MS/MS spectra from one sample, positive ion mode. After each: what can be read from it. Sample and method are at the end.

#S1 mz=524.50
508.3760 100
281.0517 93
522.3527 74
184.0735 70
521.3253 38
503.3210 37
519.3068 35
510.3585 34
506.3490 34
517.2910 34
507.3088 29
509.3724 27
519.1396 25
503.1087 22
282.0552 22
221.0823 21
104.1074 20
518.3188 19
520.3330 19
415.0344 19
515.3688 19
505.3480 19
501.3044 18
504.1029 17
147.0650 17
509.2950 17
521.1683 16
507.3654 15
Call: Likely siloxane background ion. This scan alone may not settle the call. tR 18.9 min.

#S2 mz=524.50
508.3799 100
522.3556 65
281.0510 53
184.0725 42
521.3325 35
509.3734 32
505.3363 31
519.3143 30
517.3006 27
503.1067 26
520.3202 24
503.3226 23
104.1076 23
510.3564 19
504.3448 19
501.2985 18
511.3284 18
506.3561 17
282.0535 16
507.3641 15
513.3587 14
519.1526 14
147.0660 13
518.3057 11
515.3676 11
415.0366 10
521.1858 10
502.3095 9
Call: Likely siloxane background ion. This scan alone may not settle the call. tR 18.8 min.

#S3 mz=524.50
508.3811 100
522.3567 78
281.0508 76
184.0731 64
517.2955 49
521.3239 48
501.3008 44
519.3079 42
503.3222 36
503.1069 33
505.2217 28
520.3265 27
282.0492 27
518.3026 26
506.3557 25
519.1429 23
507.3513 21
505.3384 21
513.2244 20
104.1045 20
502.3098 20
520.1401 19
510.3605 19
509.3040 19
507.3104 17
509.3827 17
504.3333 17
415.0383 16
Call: Likely siloxane background ion. This scan alone may not settle the call. tR 18.9 min.

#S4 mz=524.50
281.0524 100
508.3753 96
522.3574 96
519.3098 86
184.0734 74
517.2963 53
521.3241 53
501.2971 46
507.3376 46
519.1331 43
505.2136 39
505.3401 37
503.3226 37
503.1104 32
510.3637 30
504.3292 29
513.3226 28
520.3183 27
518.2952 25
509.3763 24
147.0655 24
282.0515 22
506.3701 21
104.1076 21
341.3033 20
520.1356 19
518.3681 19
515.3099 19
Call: Likely siloxane background ion. This scan alone may not settle the call. tR 18.9 min.

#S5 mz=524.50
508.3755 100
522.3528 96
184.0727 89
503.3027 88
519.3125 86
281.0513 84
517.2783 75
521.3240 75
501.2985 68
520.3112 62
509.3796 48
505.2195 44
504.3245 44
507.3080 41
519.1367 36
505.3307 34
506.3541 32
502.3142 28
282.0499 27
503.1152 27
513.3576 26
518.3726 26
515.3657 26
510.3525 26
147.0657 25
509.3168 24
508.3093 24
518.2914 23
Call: Likely siloxane background ion. This scan alone may not settle the call. tR 19.0 min.

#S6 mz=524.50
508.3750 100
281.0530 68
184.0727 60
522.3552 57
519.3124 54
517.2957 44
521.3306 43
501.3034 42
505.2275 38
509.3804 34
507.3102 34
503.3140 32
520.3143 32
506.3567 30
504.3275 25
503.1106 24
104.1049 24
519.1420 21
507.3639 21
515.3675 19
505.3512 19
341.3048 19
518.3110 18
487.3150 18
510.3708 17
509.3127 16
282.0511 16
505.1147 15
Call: Likely siloxane background ion. This scan alone may not settle the call. tR 18.9 min.

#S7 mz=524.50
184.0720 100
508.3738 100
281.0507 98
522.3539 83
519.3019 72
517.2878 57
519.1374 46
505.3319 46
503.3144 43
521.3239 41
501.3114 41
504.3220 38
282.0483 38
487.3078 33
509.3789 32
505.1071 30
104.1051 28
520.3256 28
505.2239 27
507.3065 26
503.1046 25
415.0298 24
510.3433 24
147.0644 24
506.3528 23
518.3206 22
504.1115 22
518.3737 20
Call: Likely siloxane background ion. This scan alone may not settle the call. tR 19.0 min.

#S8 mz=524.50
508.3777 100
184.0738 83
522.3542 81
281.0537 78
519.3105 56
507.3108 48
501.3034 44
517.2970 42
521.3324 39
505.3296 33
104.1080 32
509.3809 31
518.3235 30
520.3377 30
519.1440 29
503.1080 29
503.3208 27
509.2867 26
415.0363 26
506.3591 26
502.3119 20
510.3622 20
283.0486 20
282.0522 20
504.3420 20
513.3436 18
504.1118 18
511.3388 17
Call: Likely siloxane background ion. This scan alone may not settle the call. tR 18.9 min.

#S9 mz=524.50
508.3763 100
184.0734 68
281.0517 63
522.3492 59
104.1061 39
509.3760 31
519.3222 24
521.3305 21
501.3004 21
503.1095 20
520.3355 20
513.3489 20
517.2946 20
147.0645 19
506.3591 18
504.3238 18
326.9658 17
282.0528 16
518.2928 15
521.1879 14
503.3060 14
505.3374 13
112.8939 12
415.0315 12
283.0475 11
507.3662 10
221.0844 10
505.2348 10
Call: Likely siloxane background ion. This scan alone may not settle the call. tR 18.8 min.

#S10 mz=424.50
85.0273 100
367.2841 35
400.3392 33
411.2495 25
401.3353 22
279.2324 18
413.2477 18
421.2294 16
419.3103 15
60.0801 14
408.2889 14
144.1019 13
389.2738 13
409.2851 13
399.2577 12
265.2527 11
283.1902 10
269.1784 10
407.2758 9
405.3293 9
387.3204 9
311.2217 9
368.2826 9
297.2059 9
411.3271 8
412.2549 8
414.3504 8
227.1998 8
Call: Likely siloxane background ion. This scan alone may not settle the call. tR 19.0 min.

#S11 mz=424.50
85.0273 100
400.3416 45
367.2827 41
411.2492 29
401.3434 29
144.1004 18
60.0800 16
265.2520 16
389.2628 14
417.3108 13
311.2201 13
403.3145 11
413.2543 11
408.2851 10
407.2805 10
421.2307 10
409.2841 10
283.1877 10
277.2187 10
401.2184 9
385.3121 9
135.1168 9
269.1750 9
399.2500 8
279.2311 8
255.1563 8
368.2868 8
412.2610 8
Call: Likely siloxane background ion. This scan alone may not settle the call. tR 19.0 min.

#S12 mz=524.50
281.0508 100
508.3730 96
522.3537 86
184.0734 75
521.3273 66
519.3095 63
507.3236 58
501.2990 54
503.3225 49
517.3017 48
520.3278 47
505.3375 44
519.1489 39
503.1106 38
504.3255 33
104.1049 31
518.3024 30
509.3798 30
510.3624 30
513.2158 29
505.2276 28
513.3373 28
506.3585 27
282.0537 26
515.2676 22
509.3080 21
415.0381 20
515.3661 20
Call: Likely siloxane background ion. This scan alone may not settle the call. tR 18.9 min.

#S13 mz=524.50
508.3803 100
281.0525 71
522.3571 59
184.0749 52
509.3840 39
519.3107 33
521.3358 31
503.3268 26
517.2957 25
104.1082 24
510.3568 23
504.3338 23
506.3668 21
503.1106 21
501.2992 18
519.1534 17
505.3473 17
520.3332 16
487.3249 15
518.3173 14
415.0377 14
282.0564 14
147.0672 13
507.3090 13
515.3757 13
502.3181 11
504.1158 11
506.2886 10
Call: Likely siloxane background ion. This scan alone may not settle the call. tR 18.9 min.

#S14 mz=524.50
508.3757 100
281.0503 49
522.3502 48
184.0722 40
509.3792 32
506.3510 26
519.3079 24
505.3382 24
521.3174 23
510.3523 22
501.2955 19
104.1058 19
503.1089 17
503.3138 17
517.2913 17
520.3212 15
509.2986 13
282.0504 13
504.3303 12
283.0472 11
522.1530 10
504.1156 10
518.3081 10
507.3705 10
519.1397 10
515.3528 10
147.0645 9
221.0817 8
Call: Likely siloxane background ion. This scan alone may not settle the call. tR 18.8 min.

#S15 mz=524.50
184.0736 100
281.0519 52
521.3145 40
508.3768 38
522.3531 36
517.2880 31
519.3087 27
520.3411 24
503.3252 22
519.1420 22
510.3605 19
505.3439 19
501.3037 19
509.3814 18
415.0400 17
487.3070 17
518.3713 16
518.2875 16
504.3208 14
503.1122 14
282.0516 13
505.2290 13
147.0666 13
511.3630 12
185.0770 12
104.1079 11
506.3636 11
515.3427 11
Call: Likely siloxane background ion. This scan alone may not settle the call. tR 19.0 min.

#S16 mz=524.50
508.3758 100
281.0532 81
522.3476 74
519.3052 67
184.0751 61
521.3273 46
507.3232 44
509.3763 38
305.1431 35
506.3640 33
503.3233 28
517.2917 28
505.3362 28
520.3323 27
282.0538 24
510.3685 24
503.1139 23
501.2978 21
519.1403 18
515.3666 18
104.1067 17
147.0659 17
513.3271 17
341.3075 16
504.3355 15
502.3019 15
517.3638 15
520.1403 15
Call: Likely siloxane background ion. This scan alone may not settle the call. tR 18.9 min.

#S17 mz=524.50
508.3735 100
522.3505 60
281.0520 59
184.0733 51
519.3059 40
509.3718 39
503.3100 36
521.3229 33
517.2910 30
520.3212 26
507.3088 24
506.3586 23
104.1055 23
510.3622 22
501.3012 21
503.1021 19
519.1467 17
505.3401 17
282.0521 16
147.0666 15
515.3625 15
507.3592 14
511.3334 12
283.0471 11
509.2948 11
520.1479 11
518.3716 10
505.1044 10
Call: Likely siloxane background ion. This scan alone may not settle the call. tR 18.9 min.

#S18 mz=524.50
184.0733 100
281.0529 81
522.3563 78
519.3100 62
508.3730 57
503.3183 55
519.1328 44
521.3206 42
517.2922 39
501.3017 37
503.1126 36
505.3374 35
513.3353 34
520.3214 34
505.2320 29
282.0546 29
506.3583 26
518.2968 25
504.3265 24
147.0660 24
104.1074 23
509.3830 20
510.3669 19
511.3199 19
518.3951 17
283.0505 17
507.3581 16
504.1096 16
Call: Likely siloxane background ion. This scan alone may not settle the call. tR 19.0 min.

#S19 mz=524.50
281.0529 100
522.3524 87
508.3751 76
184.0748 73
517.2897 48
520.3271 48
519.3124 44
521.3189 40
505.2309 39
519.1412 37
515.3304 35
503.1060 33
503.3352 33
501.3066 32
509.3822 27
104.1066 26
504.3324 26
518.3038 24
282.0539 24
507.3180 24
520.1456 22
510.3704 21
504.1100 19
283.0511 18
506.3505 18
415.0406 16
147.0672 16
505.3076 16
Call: Likely siloxane background ion. This scan alone may not settle the call. tR 19.0 min.

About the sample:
Sample origin: Homo sapiens
Acquired on: TripleTOF 5600+
Method: SWATH positive mode
Clinical group: NASH with hepatocellular carcinoma
Material: serum
Title: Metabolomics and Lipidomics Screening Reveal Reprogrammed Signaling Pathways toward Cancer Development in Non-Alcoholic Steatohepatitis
